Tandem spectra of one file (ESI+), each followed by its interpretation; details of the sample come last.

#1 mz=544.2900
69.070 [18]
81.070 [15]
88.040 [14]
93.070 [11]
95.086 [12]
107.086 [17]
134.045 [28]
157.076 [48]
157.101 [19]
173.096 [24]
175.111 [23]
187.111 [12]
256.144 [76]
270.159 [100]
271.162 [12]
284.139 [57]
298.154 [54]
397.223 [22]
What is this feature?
By mass alone: 157.101 C12H13+, 157.076 C10H9N2+, 107.086 C8H11+, 95.086 C7H11+, 93.070 C7H9+. Eluted at 3009 s.

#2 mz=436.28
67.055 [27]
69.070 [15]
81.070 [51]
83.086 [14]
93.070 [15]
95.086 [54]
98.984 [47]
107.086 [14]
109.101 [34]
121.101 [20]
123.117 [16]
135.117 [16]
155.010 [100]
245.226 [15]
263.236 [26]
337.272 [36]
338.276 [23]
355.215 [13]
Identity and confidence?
By mass alone: 135.117 C10H15+, 123.117 C9H15+, 109.101 C8H13+, 107.086 C8H11+, 95.086 C7H11+, 93.070 C7H9+. Eluted at 3010 s.

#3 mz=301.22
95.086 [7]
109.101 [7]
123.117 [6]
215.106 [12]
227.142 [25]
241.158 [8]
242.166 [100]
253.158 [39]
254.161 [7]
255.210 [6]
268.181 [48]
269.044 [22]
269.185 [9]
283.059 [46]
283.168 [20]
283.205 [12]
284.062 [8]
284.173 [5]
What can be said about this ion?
Probably not a sample metabolite as such: calcium adduct ion, CaC17H34Na+. (p = 0.55). Eluted at 3011 s.

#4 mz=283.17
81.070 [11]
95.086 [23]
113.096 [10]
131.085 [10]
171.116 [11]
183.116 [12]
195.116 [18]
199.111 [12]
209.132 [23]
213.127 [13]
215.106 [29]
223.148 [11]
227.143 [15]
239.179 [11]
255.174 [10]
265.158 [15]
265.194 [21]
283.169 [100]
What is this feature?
By mass alone: 171.116 C13H15+, 131.085 C10H11+, 113.096 C7H13O+, 95.086 C7H11+. Eluted at 3012 s.

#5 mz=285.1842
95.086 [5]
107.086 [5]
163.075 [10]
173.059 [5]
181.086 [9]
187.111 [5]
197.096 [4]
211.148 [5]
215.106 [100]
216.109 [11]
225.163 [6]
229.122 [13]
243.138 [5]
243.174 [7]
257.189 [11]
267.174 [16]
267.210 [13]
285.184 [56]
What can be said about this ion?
By mass alone: 107.086 C8H11+, 95.086 C7H11+. Eluted at 3013 s.

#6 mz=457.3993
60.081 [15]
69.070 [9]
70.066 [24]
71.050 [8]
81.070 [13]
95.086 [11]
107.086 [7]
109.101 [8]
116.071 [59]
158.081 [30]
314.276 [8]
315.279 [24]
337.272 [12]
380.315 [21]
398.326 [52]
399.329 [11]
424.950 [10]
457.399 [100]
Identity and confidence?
By mass alone: 158.081 C7H12NO3+, 116.071 C5H10NO2+, 109.101 C8H13+, 107.086 C8H11+, 95.086 C7H11+. Eluted at 3013 s.

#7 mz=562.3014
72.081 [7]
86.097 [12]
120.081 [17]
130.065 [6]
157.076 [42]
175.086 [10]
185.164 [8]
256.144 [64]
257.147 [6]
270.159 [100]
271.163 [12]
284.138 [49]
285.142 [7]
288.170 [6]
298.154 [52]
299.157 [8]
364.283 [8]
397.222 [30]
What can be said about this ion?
By mass alone: 157.076 C10H9N2+, 130.065 C9H8N+, 120.081 C8H10N+. Eluted at 3014 s.

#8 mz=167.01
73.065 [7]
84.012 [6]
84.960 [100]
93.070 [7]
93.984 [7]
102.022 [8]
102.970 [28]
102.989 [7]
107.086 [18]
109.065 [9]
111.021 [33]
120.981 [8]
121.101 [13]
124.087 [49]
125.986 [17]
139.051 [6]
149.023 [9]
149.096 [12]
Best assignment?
Unknown. Eluted at 3016 s.

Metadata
Species: Aspergillus wentii
MS platform: Q Exactive
Dataset: FAC-MS A terreus
Keywords: FAC-MS
